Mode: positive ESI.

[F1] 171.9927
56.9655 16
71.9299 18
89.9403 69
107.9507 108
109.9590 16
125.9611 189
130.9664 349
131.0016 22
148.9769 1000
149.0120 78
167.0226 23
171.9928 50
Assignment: Reads as inorganic or metal-containing ion. Estimated probability 0.80. Eluted at 54 s.

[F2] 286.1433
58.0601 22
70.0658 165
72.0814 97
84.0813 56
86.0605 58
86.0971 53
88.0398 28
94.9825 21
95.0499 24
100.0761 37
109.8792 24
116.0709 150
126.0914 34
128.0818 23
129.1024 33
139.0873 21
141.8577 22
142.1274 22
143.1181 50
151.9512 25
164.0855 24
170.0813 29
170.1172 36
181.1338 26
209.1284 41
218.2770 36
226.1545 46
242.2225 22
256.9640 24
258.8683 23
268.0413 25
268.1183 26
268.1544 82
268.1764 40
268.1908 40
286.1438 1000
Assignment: Likely formula C17H19NO3 ([M+H]+, ion C17H20NO3+). This scan alone may not settle the call. Estimated probability 0.77. Eluted at 55 s.
Chance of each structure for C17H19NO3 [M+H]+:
0.27 hydromorphone, CN1CCC23c4c5ccc(O)c4OC2C(=O)CCC3C1C5
0.07 COc1ccc2c3c1OC1C=C(O)C=CC31CCN(C)C2
0.07 CN1CCC23c4c5ccc(O)c4OC2C=CC(O)C3C1C5
0.03 CN1CCC23c4c5ccc(O)c4CC1C2C=CC(O)C3O5
0.56 something else
Fragment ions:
m/z 286.1438 C17H20NO3+ (precursor)
m/z 170.1172 C9H16NO2+
m/z 170.0813 C8H12NO3+
m/z 126.0914 C7H12NO+
m/z 116.0709 C5H10NO2+
m/z 100.0761 C5H10NO+
m/z 95.0499 C6H7O+
m/z 88.0398 C3H6NO2+
m/z 86.0971 C5H12N+
m/z 86.0605 C4H8NO+
m/z 84.0813 C5H10N+
m/z 72.0814 C4H10N+
m/z 70.0658 C4H8N+

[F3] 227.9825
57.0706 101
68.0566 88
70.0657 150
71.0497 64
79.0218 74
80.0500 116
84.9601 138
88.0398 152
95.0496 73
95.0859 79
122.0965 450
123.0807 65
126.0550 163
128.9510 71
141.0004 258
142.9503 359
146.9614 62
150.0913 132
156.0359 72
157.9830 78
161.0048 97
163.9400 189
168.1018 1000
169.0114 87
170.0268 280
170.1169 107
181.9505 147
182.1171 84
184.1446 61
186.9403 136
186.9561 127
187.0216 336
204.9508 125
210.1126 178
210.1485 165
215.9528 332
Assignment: Reads as inorganic or metal-containing ion. This scan alone may not settle the call. Estimated probability 0.78. Eluted at 55 s.

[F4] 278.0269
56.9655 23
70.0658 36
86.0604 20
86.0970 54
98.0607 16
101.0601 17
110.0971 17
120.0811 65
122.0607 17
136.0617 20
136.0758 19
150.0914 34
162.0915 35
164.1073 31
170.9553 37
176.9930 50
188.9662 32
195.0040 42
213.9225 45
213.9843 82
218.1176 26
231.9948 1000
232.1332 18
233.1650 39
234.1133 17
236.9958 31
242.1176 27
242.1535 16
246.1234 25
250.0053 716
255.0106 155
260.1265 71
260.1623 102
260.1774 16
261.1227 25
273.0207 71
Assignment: No formula scored well. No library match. Eluted at 56 s.

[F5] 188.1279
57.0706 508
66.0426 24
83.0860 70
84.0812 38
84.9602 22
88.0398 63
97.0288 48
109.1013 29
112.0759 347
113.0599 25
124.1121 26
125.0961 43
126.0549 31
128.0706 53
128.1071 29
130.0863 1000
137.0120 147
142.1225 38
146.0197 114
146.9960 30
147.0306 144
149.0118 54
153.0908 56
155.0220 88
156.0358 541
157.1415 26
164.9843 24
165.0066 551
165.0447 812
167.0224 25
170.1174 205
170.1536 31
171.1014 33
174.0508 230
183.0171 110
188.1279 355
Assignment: Likely formula C9H17NO3 ([M+H]+, ion C9H18NO3+). Eluted at 57 s.

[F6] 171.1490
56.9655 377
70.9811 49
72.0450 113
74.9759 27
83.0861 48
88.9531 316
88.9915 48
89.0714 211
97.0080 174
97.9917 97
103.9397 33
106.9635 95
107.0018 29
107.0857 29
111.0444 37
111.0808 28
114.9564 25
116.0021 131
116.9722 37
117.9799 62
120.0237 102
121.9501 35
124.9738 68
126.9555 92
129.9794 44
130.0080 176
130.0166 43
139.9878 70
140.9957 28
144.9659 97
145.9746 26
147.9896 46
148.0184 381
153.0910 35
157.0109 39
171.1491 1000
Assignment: Composition C9H19N2O+; not identified further. This scan alone may not settle the call. Some main peaks are unassigned, so the spectrum may be mixed. Eluted at 57 s.

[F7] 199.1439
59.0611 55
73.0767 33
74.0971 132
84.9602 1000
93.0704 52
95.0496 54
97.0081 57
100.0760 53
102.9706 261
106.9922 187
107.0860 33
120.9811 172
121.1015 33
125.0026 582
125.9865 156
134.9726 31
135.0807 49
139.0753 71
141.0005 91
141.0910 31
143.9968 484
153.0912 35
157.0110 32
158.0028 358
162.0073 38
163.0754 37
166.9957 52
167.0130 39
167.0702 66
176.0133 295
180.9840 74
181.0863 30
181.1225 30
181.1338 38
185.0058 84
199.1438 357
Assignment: Composition C10H19N2O2+; not identified further. This scan alone may not settle the call. Some main peaks are unassigned, so the spectrum may be mixed. Eluted at 57 s.

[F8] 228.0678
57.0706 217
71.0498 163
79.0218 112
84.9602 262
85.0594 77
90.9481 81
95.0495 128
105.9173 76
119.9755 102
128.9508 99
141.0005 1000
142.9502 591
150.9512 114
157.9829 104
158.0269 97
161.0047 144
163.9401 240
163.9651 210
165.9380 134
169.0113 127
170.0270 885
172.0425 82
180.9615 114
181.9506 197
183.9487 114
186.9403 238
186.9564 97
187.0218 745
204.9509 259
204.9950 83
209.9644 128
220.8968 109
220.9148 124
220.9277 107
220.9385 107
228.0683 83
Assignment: Tentative composition C10H14NO3S+. The call may need more than this one scan. Some main peaks are unassigned, so the spectrum may be mixed. Eluted at 58 s.

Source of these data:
Source given for the study: environmental samples
Material: algae extract
Method: laboratory 8
Extract: PPL solid-phase extraction
Study: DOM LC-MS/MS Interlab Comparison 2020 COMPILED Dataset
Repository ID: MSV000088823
